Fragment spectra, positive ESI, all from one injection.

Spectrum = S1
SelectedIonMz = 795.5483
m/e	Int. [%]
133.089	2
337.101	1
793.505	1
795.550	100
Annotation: Ion formula probably C39H80NaO14+. Another ion of the same compound would help confirm this. Eluted at 7.3 min.

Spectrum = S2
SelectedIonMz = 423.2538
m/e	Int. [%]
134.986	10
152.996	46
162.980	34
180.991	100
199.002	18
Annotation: Tentatively dibutyl 2-dibutoxyphosphorylbutanedioate, CCCCOC(=O)CC(C(=O)OCCCC)P(=O)(OCCCC)OCCCC (C20H39O7P, [M+H]+). This scan alone may not settle the call. Eluted at 7.5 min.
Assigned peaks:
- 134.986 C3H4O4P+
- 152.996 C3H6O5P+
- 162.980 C4H4O5P+
- 180.991 C4H6O6P+
Structure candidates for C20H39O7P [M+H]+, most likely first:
- dibutyl 2-dibutoxyphosphorylbutanedioate, CCCCOC(=O)CC(C(=O)OCCCC)P(=O)(OCCCC)OCCCC (57%)
- something else (43%)

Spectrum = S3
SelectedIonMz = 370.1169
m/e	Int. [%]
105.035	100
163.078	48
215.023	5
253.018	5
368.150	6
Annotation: Formula candidates: C13H24NO9S+ (score 0.32, explains 90%); C13H26NO7P2+ (score 0.15, explains 90%). Eluted at 6.8 min.

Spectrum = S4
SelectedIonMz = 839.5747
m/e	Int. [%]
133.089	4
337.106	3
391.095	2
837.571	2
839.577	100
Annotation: Ion formula probably C41H84NaO15+. This scan alone may not settle the call. Eluted at 7.3 min.

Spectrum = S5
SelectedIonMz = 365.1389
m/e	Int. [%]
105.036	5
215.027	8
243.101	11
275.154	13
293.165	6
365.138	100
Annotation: Ion formula probably C20H22NaO5+. This scan alone may not settle the call. Eluted at 7.0 min.

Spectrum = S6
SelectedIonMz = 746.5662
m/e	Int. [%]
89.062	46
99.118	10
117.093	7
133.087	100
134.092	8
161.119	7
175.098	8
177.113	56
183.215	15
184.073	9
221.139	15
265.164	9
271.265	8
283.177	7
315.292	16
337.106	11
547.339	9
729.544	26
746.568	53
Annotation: [M+NH4]+ of C37H76O13; a weak lead is CCCCCCCCCCCCCOCCOCCOCCOCCOCCOCCOCCOCCOCCOCCOCCOCCO or something close to it. This scan alone may not settle the call. Eluted at 7.4 min.
Assigned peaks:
- 89.062 C4H9O2+
- 99.118 C7H15+
- 117.093 C6H13O2+
- 133.087 C6H13O3+
- 161.119 C8H17O3+
- 175.098 C8H15O4+
- 177.113 C8H17O4+
- 221.139 C10H21O5+
- 265.164 C12H25O6+
- 271.265 C17H35O2+
- 283.177 C12H27O7+
- 315.292 C19H39O3+
- 547.339 C24H51O13+
- 729.544 C37H77O13+ (loss of NH3)
- 746.568 C37H80NO13+ (precursor)
Structure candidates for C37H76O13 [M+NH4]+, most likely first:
- CCCCCCCCCCCCCOCCOCCOCCOCCOCCOCCOCCOCCOCCOCCOCCOCCO (32%)
- something else (68%)

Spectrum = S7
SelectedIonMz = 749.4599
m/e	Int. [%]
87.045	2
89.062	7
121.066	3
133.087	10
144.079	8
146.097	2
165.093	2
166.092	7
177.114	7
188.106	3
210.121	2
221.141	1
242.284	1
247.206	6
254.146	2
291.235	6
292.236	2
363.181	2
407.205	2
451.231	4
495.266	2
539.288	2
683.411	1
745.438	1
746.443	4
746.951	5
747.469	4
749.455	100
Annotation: Low-mass fragments fit 89.062 C4H9O2+, 87.045 C4H7O2+. Eluted at 7.0 min.

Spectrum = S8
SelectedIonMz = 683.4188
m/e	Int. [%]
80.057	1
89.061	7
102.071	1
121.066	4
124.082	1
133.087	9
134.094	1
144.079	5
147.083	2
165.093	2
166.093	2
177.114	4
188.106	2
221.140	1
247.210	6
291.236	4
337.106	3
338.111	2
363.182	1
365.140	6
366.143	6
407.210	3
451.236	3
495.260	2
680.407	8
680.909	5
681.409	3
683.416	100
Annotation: Low-mass fragments fit 89.061 C4H9O2+. Eluted at 7.0 min.

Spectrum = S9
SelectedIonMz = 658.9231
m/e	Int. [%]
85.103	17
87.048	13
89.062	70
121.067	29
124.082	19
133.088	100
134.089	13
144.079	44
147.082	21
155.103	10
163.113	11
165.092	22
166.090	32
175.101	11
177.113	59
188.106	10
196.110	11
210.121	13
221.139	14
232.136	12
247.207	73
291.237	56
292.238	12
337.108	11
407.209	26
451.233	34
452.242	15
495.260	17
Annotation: Low-mass fragments fit 89.062 C4H9O2+, 85.103 C6H13+. Eluted at 7.0 min.

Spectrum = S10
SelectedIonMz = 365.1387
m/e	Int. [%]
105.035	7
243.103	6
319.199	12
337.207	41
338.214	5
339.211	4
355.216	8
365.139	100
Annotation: Ion formula C20H22NaO5+; adduct and structure open. This scan alone may not settle the call. Eluted at 8.1 min.

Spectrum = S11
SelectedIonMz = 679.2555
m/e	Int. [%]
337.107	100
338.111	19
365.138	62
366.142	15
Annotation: Ion formula probably C38H40NaO10+. Another ion of the same compound would help confirm this. Eluted at 6.6 min.

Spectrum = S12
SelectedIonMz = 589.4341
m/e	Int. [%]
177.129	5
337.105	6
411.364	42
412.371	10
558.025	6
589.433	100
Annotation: Ion formula probably C30H62NaO9+. Another ion of the same compound would help confirm this. Eluted at 8.0 min.
Assigned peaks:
- 177.129 C12H17O+
- 589.433 C30H62NaO9+ (precursor)

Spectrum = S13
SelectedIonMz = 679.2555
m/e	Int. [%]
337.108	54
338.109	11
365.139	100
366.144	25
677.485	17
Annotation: Formula candidates: C40H39O10+ (score 0.11, explains 87%). Eluted at 7.7 min.

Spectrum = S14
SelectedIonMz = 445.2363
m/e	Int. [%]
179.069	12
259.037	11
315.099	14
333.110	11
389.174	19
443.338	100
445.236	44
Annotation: Ion formula probably C20H39NaO7P+. This scan alone may not settle the call. Eluted at 7.5 min.

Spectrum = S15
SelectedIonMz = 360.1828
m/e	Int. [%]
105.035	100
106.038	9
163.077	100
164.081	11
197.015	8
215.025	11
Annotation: Tentatively Di(propylene glycol) dibenzoate, CC(COCC(C)OC(=O)c1ccccc1)OC(=O)c1ccccc1 (C20H22O5, [M+NH4]+). Eluted at 6.8 min.
Assigned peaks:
- 105.035 C7H5O+
- 163.077 C10H11O2+
Structure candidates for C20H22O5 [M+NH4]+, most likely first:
- Di(propylene glycol) dibenzoate, CC(COCC(C)OC(=O)c1ccccc1)OC(=O)c1ccccc1 (62%)
- 2-(2-benzoyloxypropoxy)propyl benzoate, CC(COC(=O)c1ccccc1)OCC(C)OC(=O)c1ccccc1 (14%)
- 2-(1-benzoyloxypropan-2-yloxy)propyl benzoate, CC(COC(=O)c1ccccc1)OC(C)COC(=O)c1ccccc1 (6%)
- 3-(3-benzoyloxypropoxy)propyl benzoate, O=C(OCCCOCCCOC(=O)c1ccccc1)c1ccccc1 (4%)
- something else (14%)

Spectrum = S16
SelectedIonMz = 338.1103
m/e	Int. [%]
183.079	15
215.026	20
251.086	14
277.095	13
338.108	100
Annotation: Ion formula probably C18H18NaO5+. What was isolated is the M+1 isotope of that ion. Eluted at 7.6 min.

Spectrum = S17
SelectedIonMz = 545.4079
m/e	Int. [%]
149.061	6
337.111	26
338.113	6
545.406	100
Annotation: Ion formula probably C28H58NaO8+. Another ion of the same compound would help confirm this. Eluted at 8.0 min.

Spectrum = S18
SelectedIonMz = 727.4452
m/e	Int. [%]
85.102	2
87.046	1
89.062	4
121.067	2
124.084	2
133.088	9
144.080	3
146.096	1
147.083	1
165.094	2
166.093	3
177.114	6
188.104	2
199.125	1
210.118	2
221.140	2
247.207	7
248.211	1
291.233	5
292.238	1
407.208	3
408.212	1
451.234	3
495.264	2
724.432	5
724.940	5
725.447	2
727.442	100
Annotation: Low-mass fragments fit 89.062 C4H9O2+, 85.102 C6H13+. Eluted at 7.0 min.

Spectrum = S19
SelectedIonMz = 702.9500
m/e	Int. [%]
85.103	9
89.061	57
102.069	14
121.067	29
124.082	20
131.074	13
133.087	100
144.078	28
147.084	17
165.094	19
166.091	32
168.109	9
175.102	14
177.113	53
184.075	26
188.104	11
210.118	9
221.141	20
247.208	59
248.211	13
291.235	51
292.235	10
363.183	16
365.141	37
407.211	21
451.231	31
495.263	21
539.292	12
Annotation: Low-mass fragments fit 89.061 C4H9O2+, 85.103 C6H13+. Eluted at 7.0 min.

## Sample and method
Organism or sample type: Homo sapiens
Acquired on: maXis
Preparation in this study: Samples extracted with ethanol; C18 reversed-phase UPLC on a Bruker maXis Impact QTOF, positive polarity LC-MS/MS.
This injection: method: C18 RP-UPLC maXis Impact positive mode; material: feces; clinical group: healthy late preterm infant
Keywords: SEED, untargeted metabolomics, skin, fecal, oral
